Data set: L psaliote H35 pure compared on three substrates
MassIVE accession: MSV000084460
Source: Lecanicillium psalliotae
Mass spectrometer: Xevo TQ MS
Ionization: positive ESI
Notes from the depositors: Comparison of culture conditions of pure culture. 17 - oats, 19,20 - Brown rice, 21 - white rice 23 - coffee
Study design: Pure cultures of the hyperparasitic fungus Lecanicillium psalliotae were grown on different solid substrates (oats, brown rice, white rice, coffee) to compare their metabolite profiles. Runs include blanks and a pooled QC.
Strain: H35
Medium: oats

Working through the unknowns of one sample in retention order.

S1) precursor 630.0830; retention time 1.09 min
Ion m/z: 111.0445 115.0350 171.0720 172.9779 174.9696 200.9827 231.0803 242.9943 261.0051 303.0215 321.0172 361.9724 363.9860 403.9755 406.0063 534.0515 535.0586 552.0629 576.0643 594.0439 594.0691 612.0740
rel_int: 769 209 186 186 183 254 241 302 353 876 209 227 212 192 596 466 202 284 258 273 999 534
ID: Mass differences fit H2O to 612.0740. Low-mass fragments fit 111.0445 C6H7O2+. Formula: undetermined. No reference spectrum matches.

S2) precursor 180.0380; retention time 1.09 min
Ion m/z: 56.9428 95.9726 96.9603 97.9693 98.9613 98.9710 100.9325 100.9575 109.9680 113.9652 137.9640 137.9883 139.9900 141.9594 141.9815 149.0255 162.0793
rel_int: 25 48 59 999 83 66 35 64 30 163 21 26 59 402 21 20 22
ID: Reads as inorganic or metal-containing ion.

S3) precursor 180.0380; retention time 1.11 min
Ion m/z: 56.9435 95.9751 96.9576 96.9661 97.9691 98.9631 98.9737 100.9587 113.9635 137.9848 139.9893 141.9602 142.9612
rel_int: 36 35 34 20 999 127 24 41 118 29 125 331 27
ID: Reads as inorganic or metal-containing ion.

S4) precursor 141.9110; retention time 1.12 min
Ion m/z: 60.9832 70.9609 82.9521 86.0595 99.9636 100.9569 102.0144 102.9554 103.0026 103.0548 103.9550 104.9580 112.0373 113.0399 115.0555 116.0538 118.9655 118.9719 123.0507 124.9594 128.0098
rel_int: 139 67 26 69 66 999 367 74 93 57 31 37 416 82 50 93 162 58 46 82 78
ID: Reads as inorganic or metal-containing ion. A better scan would help confirm this.

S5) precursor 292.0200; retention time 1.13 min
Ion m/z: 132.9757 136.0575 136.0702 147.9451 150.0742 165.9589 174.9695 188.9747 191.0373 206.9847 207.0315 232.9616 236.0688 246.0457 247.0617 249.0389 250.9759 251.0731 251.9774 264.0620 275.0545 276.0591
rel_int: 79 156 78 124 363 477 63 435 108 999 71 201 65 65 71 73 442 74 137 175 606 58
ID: Likely calcium adduct ion: CaC11H12N2O3S+.

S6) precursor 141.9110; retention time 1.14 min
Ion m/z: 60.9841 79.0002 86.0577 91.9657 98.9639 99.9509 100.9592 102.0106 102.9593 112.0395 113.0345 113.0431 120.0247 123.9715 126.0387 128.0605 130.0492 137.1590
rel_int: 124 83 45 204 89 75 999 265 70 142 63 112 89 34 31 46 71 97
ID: Reads as inorganic or metal-containing ion. A better scan would help confirm this.

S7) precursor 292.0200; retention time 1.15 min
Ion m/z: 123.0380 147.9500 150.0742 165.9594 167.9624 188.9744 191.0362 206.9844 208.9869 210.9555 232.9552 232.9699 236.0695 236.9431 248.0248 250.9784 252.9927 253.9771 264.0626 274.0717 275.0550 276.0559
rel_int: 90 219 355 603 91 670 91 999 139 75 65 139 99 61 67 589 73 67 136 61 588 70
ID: Likely calcium adduct ion: CaC11H12N2O3S+.

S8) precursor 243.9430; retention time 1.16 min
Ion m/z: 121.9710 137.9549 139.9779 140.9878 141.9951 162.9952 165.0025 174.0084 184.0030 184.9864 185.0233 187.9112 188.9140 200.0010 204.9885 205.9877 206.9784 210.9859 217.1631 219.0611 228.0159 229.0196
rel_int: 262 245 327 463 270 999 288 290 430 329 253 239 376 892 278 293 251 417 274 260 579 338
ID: Formula: undetermined. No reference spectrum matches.

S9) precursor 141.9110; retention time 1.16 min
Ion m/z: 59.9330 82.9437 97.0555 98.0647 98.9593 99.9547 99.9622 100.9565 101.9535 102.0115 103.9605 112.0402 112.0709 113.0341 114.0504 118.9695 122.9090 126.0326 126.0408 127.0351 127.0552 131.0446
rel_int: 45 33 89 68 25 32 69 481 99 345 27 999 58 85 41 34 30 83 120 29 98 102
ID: Reads as inorganic or metal-containing ion. A better scan would help confirm this.

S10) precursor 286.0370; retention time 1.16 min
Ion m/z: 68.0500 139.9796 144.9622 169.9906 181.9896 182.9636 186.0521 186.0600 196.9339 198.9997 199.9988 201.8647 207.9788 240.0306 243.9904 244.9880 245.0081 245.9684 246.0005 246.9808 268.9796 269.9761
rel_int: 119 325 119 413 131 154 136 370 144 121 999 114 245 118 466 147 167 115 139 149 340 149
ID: Mass differences fit C3H6 to 243.9904, CH2O2 to 240.0306, C6H10O4 to 139.9796. Low-mass fragments fit 68.0500 C4H6N+. Formula: undetermined. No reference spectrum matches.

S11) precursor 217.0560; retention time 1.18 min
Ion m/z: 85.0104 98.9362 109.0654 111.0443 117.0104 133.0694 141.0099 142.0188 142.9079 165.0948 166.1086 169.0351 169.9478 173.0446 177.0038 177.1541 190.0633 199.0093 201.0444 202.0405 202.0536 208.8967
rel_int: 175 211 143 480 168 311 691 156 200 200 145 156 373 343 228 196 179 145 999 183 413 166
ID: Formula: undetermined. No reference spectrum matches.

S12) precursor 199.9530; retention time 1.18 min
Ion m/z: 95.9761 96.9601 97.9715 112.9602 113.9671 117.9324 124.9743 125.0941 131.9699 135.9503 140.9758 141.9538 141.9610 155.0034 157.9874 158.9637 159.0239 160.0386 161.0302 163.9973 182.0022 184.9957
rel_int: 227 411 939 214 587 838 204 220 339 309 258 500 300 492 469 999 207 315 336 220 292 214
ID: Reads as inorganic or metal-containing ion.

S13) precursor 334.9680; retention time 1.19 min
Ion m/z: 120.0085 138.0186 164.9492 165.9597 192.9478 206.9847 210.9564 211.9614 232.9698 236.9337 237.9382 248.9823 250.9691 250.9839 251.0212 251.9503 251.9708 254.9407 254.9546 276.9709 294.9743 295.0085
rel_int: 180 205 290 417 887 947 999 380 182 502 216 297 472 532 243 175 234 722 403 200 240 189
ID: Reads as inorganic or metal-containing ion.

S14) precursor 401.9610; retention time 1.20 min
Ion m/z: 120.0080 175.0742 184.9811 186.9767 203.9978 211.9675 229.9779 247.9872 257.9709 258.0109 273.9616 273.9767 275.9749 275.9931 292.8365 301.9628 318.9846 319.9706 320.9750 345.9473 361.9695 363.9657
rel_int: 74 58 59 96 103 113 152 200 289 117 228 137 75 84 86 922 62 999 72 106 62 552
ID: Reads as inorganic or metal-containing ion.

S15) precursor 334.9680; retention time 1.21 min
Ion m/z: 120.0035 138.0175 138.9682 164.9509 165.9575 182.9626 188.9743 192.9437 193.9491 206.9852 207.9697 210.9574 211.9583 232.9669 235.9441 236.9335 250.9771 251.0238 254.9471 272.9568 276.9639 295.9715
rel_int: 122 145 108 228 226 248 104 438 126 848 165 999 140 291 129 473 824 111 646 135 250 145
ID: Reads as inorganic or metal-containing ion.

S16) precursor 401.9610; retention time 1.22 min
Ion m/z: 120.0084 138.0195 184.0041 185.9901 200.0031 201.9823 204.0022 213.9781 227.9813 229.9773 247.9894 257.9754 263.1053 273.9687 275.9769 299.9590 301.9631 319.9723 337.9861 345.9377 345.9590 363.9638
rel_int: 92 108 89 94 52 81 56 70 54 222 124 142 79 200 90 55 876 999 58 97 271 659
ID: Reads as inorganic or metal-containing ion.

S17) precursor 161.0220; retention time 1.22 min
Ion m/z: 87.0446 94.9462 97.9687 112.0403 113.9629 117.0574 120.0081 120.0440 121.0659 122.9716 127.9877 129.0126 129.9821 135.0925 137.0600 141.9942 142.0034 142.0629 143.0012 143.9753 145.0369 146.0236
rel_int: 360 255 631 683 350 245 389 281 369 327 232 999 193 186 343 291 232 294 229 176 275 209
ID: Formula: undetermined. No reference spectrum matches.

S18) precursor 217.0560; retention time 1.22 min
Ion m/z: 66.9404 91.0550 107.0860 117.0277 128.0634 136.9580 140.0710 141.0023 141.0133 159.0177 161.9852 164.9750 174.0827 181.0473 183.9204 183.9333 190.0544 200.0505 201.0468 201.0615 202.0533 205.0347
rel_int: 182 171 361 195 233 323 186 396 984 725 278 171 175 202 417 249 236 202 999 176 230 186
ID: Formula: undetermined. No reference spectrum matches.

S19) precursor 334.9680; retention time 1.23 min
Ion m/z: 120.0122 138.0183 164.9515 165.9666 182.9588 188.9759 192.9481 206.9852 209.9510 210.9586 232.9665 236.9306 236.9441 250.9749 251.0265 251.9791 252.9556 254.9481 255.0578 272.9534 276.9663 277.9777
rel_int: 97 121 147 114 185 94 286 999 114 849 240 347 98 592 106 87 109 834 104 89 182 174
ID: Reads as inorganic or metal-containing ion.

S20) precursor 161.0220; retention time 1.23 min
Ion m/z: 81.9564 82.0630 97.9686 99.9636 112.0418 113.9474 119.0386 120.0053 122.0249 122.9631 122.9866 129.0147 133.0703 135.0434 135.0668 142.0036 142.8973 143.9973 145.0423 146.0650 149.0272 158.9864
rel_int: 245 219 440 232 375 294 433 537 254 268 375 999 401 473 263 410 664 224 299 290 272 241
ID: Formula: undetermined. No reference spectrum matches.

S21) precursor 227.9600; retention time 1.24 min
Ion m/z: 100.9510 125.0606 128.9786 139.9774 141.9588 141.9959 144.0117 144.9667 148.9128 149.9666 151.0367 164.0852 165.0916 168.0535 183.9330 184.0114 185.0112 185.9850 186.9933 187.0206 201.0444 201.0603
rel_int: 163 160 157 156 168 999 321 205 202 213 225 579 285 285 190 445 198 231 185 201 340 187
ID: Mass differences fit C3H2O3 to 141.9588. Formula: undetermined. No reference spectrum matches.

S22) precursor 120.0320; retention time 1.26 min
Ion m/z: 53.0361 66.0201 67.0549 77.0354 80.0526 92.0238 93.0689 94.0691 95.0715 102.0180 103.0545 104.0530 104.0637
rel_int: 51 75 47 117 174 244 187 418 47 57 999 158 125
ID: Formula: undetermined. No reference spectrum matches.
